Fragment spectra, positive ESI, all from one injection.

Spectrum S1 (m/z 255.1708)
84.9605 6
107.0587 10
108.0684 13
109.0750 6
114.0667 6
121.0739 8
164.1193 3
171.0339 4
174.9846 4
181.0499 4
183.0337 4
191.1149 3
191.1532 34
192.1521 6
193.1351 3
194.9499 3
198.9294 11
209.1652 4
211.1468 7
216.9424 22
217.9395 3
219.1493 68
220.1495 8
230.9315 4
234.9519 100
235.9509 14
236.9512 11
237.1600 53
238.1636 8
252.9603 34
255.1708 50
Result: C13H23N2O3+; most likely C13H22N2O3 as [M+H]+. No structure assigned. Elutes at 2.4 min.

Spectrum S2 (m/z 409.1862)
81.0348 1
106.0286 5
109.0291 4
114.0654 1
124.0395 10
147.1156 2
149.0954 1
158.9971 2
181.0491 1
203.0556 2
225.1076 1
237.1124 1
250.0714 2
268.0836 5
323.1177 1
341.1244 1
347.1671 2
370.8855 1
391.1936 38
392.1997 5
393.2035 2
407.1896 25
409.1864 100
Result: Best ion formula, uncertain: C19H30NaO8+. A better scan would help confirm this. Elutes at 2.7 min.

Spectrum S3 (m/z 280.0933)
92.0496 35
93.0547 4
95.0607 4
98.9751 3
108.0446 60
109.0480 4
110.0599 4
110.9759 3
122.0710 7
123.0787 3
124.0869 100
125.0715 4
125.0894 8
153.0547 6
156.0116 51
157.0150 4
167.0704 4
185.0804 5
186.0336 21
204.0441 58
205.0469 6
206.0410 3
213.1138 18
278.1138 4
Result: Tentative formulas, best first: C12H14N3O5+ (79% of fragment height); C8H20NNaO6P+ (84% of fragment height). Top candidate: [M+H]+ of C12H13N3O5. Assuming C12H14N3O5+: fragment formulas: 185.0804 C9H13O4+, 153.0547 C8H9O3+, 125.0715 C6H9N2O+, 124.0869 C6H10N3+, 122.0710 C6H8N3+, 110.0599 C6H8NO+, 108.0446 C6H6NO+, 95.0607 C5H7N2+, 92.0496 C6H6N+. Elutes at 2.5 min.

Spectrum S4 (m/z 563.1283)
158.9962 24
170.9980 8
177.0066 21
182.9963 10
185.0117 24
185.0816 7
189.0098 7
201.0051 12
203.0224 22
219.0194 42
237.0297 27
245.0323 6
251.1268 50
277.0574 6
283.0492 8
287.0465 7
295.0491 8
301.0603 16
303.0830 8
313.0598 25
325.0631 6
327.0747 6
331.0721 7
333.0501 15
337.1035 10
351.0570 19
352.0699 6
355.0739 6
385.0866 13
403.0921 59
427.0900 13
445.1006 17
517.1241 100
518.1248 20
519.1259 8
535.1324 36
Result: Losses from the precursor: CO to 535.1324, CH2O2 to 517.1241. Elutes at 2.4 min.

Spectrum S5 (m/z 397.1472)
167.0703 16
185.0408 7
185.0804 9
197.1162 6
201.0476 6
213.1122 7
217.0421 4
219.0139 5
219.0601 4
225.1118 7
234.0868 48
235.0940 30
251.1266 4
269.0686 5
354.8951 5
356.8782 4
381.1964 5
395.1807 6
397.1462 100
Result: C17H26NaO9+; most likely C17H26O9 as [M+Na]+. No structure assigned. Elutes at 2.4 min.
Fragment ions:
- 397.1462 C17H26NaO9+ precursor
- 269.0686 C12H13O7+ (loss of C5H13NaO2)
- 235.0940 C11H16NaO4+ (loss of C6H10O5)
- 167.0703 C9H11O3+

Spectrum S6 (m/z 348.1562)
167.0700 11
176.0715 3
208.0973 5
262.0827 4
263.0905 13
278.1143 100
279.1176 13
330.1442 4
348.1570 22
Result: Best ion formula, uncertain: C17H22N3O5+. Elutes at 2.9 min.
Fragment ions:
- 348.1570 C17H22N3O5+ precursor
- 278.1143 C13H16N3O4+ (loss of C4H6O)
- 263.0905 C14H15O5+ (loss of C3H7N3)
- 208.0973 C11H14NO3+ (loss of C6H8N2O2)
- 167.0700 C9H11O3+ (loss of C8H11N3O2)

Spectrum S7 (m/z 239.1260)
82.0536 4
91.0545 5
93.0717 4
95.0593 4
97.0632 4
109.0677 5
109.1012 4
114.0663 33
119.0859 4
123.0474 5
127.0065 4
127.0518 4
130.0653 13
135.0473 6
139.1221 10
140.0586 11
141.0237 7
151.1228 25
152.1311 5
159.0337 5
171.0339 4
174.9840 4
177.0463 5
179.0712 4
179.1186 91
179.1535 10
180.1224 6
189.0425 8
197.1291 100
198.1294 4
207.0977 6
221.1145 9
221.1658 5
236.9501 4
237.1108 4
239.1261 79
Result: No confident match or formula. Elutes at 2.9 min.

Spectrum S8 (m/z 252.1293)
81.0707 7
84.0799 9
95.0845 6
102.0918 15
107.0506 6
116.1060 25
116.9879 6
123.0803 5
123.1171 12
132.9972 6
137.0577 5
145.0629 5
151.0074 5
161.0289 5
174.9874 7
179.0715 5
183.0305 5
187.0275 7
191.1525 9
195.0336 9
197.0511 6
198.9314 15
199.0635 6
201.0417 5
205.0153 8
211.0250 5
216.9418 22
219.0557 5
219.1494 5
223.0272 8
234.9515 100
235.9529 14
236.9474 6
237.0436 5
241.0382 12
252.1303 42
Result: Low-mass fragments fit 84.0799 C5H10N+, 81.0707 C6H9+. Elutes at 2.5 min.

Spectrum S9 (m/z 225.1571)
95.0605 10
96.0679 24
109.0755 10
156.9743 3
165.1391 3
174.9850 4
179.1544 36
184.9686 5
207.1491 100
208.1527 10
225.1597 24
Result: [M+H]+ of C12H20N2O2; best candidate, uncertain: 8-(1-methylimidazol-2-yl)octanoic acid, Cn1ccnc1CCCCCCCC(=O)O. Likely class: Fatty Acyls. Elutes at 2.7 min.
Fragment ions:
- 225.1597 C12H21N2O2+ precursor
- 207.1491 C12H19N2O+ (loss of H2O)
- 179.1544 C11H19N2+ (loss of CH2O2)
- 109.0755 C6H9N2+ (loss of C6H12O2)
- 95.0605 C5H7N2+ (loss of C7H14O2)
Ranked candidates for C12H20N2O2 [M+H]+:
- 8-(1-methylimidazol-2-yl)octanoic acid, Cn1ccnc1CCCCCCCC(=O)O (0.50)
- other (0.50)

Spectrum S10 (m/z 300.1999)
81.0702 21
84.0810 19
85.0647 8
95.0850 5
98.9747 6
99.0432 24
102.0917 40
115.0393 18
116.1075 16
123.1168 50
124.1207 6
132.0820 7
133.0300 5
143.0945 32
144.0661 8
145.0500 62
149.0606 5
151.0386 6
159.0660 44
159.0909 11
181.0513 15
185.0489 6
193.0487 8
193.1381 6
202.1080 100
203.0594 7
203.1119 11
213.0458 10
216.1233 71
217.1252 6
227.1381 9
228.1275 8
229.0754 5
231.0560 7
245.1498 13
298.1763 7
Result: Reads as magnesium adduct ion (MgC12H31NO4Na+). Elutes at 2.9 min.

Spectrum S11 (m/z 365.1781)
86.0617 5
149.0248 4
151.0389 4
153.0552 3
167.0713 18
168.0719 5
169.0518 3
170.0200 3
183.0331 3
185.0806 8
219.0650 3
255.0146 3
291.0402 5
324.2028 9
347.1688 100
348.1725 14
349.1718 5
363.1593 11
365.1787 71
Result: Losses from the precursor: H2O to 347.1688. Low-mass fragments fit 86.0617 C4H8NO+. Elutes at 2.4 min.

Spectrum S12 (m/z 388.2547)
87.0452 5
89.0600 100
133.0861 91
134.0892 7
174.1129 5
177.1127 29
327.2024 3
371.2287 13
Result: Likely Octaethylene glycol, OCCOCCOCCOCCOCCOCCOCCOCCO (C16H34O9, [M+NH4]+). Elutes at 2.8 min.
Fragment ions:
- 371.2287 C16H35O9+ (loss of NH3)
- 177.1127 C8H17O4+
- 174.1129 C8H16NO3+
- 133.0861 C6H13O3+
- 89.0600 C4H9O2+
- 87.0452 C4H7O2+
Ranked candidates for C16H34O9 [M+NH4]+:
- Octaethylene glycol, OCCOCCOCCOCCOCCOCCOCCOCCO (0.88)
- other (0.12)

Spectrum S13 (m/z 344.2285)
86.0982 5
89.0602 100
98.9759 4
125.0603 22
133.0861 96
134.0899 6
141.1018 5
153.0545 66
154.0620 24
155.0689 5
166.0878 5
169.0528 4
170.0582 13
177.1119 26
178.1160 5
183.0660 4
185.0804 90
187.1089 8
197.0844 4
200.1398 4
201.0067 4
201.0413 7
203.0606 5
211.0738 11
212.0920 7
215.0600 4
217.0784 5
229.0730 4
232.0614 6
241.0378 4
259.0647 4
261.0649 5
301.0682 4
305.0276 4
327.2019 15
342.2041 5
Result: Likely heptaethylene glycol, OCCOCCOCCOCCOCCOCCOCCO (C14H30O8, [M+NH4]+). Likely class: Organooxygen compounds. Elutes at 2.5 min.
Fragment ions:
- 327.2019 C14H31O8+ (loss of NH3)
- 185.0804 C9H13O4+ (loss of C5H21NO4)
- 183.0660 C9H11O4+ (loss of C5H23NO4)
- 177.1119 C8H17O4+ (loss of C6H17NO4)
- 166.0878 C9H12NO2+ (loss of C5H22O6)
- 155.0689 C8H11O3+ (loss of C6H23NO5)
- 153.0545 C8H9O3+ (loss of C6H25NO5)
- 133.0861 C6H13O3+
- 125.0603 C7H9O2+
- 89.0602 C4H9O2+
Ranked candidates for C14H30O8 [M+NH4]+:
- heptaethylene glycol, OCCOCCOCCOCCOCCOCCOCCO (0.83)
- other (0.17)

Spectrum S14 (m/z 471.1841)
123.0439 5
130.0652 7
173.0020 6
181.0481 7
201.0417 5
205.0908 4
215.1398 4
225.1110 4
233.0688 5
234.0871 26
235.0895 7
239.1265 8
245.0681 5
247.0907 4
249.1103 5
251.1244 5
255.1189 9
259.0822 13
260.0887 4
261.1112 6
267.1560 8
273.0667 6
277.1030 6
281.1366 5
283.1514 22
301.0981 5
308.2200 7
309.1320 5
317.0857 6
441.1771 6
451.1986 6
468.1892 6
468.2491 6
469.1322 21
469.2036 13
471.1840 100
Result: C20H32NaO11+; most likely C20H32O11 as [M+Na]+. No structure assigned. A better scan would help confirm this. Elutes at 2.8 min.
Fragment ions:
- 471.1840 C20H32NaO11+ precursor
- 441.1771 C19H30NaO10+ (loss of CH2O)
- 309.1320 C14H22NaO6+ (loss of C6H10O5)
- 277.1030 C13H18NaO5+ (loss of C7H14O6)
- 267.1560 C13H24NaO4+
- 261.1112 C13H18NaO4+
- 251.1244 C12H20NaO4+
- 245.0681 C10H13O7+
- 233.0688 C9H13O7+
- 215.1398 C13H20NaO+
- 201.0417 C8H9O6+
- 123.0439 C7H7O2+
Ranked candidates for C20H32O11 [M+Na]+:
- COc1cc(CCCO)cc(OC)c1OC(CO)COC1OC(CO)C(O)C(O)C1O (in silico) (0.10)
- COc1cc(OC(CO)COC2OC(CO)C(O)C(O)C2O)c(OC)cc1CCCO (0.03)
- other (0.87)

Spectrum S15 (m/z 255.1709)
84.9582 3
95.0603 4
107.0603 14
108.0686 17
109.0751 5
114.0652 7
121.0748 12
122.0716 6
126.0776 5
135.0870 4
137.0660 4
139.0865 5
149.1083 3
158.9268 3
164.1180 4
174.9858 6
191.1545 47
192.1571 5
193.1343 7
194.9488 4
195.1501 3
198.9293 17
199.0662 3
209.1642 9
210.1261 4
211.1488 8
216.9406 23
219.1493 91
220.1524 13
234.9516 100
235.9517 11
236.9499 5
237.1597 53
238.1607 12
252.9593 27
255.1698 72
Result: C13H23N2O3+; most likely C13H22N2O3 as [M+H]+. No structure assigned. Elutes at 2.4 min.
Fragment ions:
- 255.1698 C13H23N2O3+ precursor
- 237.1597 C13H21N2O2+ (loss of H2O)
- 219.1493 C13H19N2O+ (loss of 2 H2O)
- 209.1642 C12H21N2O+ (loss of CH2O2)
- 193.1343 C11H17N2O+ (loss of C2H6O2)
- 191.1545 C12H19N2+ (loss of CH2O2 + H2O)
- 139.0865 C7H11N2O+ (loss of C6H12O2)
- 121.0748 C7H9N2+ (loss of C6H14O3)
- 109.0751 C6H9N2+ (loss of C7H14O3)
- 107.0603 C6H7N2+ (loss of C7H16O3)

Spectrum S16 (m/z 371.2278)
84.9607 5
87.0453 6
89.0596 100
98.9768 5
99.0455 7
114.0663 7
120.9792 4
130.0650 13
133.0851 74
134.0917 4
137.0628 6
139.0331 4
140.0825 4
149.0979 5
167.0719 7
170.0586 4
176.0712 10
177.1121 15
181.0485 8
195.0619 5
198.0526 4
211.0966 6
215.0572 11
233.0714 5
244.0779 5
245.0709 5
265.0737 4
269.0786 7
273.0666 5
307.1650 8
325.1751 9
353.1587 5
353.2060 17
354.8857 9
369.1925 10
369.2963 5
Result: [M+H]+ of C16H34O9; best candidate, uncertain: Octaethylene glycol, OCCOCCOCCOCCOCCOCCOCCOCCO. A better scan would help confirm this. Elutes at 2.8 min.
Fragment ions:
- 181.0485 C9H9O4+ (loss of C7H26O5)
- 177.1121 C8H17O4+ (loss of C8H18O5)
- 167.0719 C9H11O3+
- 149.0979 C10H13O+
- 133.0851 C6H13O3+
- 99.0455 C5H7O2+
- 89.0596 C4H9O2+
- 87.0453 C4H7O2+
Ranked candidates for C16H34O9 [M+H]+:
- Octaethylene glycol, OCCOCCOCCOCCOCCOCCOCCOCCO (0.64)
- other (0.36)

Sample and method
Source: Homo sapiens
Mass spectrometer: impact
This injection: extract: methanol-water (1:1); method: C18 reverse phase, positive ESI, Bruker Maxis Impact; clinical group: healthy; material: feces
Title: SEED Grants - - Fecal
MassIVE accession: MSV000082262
